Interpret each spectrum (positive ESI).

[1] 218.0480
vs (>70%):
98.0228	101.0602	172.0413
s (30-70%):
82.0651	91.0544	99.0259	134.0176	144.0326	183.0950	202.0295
Best ion formula, uncertain: C8H12NO4S+. Confidence 0.70. tR 630 s.
Peaks:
202.0295 C8H10O4S+•
101.0602 C5H9O2+
99.0259 C5H7S+
98.0228 C4H4NO2+
91.0544 C7H7+
82.0651 C5H8N+

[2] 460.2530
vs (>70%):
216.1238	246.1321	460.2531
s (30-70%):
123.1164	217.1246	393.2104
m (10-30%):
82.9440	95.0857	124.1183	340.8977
By mass alone: 123.1164 C9H15+, 95.0857 C7H11+. Tentative formulas, best first: C22H38NO9+, score 0.49. tR 632 s.

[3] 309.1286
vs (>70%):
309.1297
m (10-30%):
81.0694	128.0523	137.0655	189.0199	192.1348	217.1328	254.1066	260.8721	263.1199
By mass alone: 81.0694 C6H9+. tR 633 s.

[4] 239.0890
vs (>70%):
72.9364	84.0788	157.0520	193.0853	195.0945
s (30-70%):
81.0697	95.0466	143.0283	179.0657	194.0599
By mass alone: 81.0697 C6H9+. tR 635 s.

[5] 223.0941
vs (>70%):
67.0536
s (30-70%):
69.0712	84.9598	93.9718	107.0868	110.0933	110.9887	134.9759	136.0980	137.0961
By mass alone: 67.0536 C5H7+. tR 635 s.

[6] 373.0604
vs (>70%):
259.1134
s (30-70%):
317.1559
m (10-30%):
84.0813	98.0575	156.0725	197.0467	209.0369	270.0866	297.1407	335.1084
By mass alone: 84.0813 C5H10N+. tR 638 s.

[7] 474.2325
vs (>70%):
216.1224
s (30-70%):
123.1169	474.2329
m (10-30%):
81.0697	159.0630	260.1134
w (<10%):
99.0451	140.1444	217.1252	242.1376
Best ion formula, uncertain: C22H36NO10+. Confidence 0.50. tR 640 s.
Peaks:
474.2329 C22H36NO10+ (precursor)
260.1134 C11H18NO6+
242.1376 C12H20NO4+
216.1224 C10H18NO4+
123.1169 C9H15+
81.0697 C6H9+

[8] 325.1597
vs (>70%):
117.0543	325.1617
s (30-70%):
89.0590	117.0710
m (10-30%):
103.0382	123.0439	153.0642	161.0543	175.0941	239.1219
By mass alone: 117.0543 C5H9O3+, 103.0382 C4H7O3+, 89.0590 C4H9O2+. tR 640 s.

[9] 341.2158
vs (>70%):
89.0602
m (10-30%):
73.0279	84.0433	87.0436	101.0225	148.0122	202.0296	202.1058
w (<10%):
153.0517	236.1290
Best ion formula, uncertain: C15H33O8+. Confidence 0.60. tR 646 s.
Chance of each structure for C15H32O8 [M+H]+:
14% COCCOCCOCCOCCOCCOCCOCCO
4% OCCCOCCOCCOCCOCCOCCOCCO
4% CC(COCCOCCOCCO)OCCOCCOCCO
3% OCCOCCOCCCOCCOCCOCCOCCO (in silico)
75% other
Peaks:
101.0225 C4H5O3+
89.0602 C4H9O2+
87.0436 C4H7O2+
73.0279 C3H5O2+

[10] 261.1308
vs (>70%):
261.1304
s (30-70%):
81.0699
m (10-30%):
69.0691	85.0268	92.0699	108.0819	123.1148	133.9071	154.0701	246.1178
By mass alone: 92.0699 C3H10NO2+, 81.0699 C6H9+, 69.0691 C5H9+. tR 646 s.

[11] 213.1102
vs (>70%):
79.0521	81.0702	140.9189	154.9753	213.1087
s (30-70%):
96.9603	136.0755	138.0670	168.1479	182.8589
Not annotated. tR 646 s.

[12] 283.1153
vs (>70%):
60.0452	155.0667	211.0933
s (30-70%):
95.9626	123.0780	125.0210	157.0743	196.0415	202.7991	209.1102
By mass alone: 60.0452 C2H6NO+. tR 648 s.

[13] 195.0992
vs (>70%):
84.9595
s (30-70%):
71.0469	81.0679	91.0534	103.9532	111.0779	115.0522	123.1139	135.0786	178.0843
Best ion formula, uncertain: C9H16NaO3+. tR 649 s.

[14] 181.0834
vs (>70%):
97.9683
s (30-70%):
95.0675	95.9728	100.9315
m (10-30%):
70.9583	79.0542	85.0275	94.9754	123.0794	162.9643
By mass alone: 85.0275 C4H5O2+. tR 651 s.

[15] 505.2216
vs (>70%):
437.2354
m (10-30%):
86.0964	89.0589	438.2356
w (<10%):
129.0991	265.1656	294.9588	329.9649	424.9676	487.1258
By mass alone: 89.0589 C4H9O2+, 86.0964 C5H12N+. tR 652 s.

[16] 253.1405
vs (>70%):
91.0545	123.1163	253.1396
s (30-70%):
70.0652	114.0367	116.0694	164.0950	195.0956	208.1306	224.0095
By mass alone: 123.1163 C9H15+, 70.0652 C4H8N+. tR 654 s.

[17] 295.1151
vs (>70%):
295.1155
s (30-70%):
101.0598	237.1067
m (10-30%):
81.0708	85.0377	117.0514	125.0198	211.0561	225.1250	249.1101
Best ion formula, uncertain: C13H20NaO6+. This spectrum alone may not be enough to confirm it. tR 654 s.

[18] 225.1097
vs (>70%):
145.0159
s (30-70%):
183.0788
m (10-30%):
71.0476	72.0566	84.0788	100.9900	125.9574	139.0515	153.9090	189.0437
No confident match or formula. tR 654 s.

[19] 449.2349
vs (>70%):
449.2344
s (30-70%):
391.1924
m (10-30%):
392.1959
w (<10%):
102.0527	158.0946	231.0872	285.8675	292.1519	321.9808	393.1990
Ion C19H38NaO10+, likely [M+Na]+ of C19H38O10; structure open. Another ion of the same compound would help confirm this. Confidence 0.72. tR 657 s.
Peaks:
449.2344 C19H38NaO10+ (precursor)
391.1924 C16H32NaO9+ (loss of C3H6O)
231.0872 C10H15O6+

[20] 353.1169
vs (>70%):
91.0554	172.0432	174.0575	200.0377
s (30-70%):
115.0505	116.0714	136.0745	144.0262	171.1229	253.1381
Best ion formula, uncertain: C16H21N2O5S+. Class: Carboxylic acids and derivatives. Confidence 0.63. tR 657 s.
Chance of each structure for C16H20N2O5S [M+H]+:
49% Benzylpenicilloic acid, CC1(C)SC(C(NC(=O)Cc2ccccc2)C(=O)O)NC1C(=O)O
51% other
Peaks:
253.1381 C13H21N2OS+ (loss of C3O4)
200.0377 C8H10NO3S+
174.0575 C7H12NO2S+
172.0432 C7H10NO2S+
116.0714 C5H10NO2+
115.0505 C4H7N2O2+

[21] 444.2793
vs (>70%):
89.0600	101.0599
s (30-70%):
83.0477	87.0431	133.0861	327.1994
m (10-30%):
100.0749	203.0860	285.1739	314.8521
Best ion formula, uncertain: C19H42NO10+. Confidence 0.60. tR 660 s.
Peaks:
327.1994 C14H31O8+
203.0860 C16H11+
133.0861 C6H13O3+
101.0599 C5H9O2+
100.0749 C5H10NO+
89.0600 C4H9O2+
87.0431 C4H7O2+

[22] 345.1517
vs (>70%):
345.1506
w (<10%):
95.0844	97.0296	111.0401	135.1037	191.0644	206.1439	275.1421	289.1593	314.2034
Composition C14H26NaO8+; not identified further. Another ion of the same compound would help confirm this. tR 662 s.

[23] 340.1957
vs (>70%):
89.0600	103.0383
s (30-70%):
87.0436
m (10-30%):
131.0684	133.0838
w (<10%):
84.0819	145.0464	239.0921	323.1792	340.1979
Ion C14H30NO8+, likely [M+NH4]+ of C14H26O8; structure open. This scan alone may not settle the call. Confidence 0.81. tR 665 s.
Chance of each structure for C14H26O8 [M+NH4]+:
28% 1,4,7,10,13,16,19-heptaoxacyclohenicosan-2-one, O=C1COCCOCCOCCOCCOCCOCCO1
72% other
Peaks:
340.1979 C14H30NO8+ (precursor)
103.0383 C4H7O3+
89.0600 C4H9O2+
87.0436 C4H7O2+

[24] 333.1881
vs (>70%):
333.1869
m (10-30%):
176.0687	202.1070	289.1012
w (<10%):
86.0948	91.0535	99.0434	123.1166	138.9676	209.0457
By mass alone: 123.1166 C9H15+, 91.0535 C7H7+. tR 665 s.

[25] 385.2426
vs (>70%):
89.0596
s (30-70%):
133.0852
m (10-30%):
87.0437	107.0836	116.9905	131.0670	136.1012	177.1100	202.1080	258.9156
Best ion formula, uncertain: C17H37O9+. Confidence 0.60. tR 668 s.
Chance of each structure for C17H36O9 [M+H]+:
38% COCCOCCOCCOCCOCCOCCOCCOCCO
3% OCCOCCCOCCOCCOCCOCCOCCOCCO (in silico)
59% other
Peaks:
133.0852 C6H13O3+
89.0596 C4H9O2+
87.0437 C4H7O2+

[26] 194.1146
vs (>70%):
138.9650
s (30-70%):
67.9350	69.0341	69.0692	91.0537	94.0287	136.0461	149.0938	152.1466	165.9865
Precursor loses CH3NO to 149.0938. By mass alone: 69.0692 C5H9+, 69.0341 C4H5O+. tR 668 s.

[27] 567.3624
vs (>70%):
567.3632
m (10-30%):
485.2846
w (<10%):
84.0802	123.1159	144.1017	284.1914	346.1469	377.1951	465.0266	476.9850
By mass alone: 123.1159 C9H15+, 84.0802 C5H10N+. tR 670 s.

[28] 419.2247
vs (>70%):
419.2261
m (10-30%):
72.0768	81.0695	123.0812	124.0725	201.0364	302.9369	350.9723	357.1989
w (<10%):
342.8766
By mass alone: 123.0812 C8H11O+, 81.0695 C6H9+. tR 670 s.

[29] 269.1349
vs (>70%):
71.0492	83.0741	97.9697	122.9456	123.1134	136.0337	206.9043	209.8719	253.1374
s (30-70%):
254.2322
No annotation. tR 671 s.

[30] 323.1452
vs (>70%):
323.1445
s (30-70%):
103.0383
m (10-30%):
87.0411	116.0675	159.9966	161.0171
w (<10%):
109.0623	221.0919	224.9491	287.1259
By mass alone: 103.0383 C4H7O3+. tR 673 s.

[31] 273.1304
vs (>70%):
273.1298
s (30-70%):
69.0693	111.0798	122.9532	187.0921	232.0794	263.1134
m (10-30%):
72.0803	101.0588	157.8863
By mass alone: 72.0803 C4H10N+, 69.0693 C5H9+. tR 674 s.

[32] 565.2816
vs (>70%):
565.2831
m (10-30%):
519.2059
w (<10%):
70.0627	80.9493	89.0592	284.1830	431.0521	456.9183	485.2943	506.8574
By mass alone: 89.0592 C4H9O2+. tR 675 s.

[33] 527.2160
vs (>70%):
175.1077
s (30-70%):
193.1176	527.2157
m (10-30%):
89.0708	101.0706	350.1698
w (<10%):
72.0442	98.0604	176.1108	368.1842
By mass alone: 101.0706 C4H9N2O+, 98.0604 C5H8NO+, 89.0708 C3H9N2O+, 72.0442 C3H6NO+. tR 678 s.

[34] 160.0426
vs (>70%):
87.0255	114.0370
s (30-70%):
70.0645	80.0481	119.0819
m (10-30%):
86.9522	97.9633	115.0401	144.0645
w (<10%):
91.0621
Ion C6H10NO2S+, likely [M+H]+ of C6H9NO2S; structure open. Confidence 0.72. tR 679 s.
Peaks:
114.0370 C5H8NS+ (loss of CH2O2)
87.0255 C4H7S+ (loss of C2H3NO2)
70.0645 C4H8N+ (loss of C2H2O2S)

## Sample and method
Source: Homo sapiens
Mass spectrometer: 6540 Q-TOF LC/MS
Study design: Human MAIT cells from healthy donors were stimulated for 16 h with cytokines (IL-12/IL-18), anti-CD3/CD28 antibodies or both, and compared with unstimulated cells. The study asks how TCR-dependent and TCR-independent stimulation change the intracellular metabolome.
Treatment: IL-12/IL-18 plus anti-CD3/CD28
Material: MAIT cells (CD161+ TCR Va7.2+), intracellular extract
Time: 16 h
Study: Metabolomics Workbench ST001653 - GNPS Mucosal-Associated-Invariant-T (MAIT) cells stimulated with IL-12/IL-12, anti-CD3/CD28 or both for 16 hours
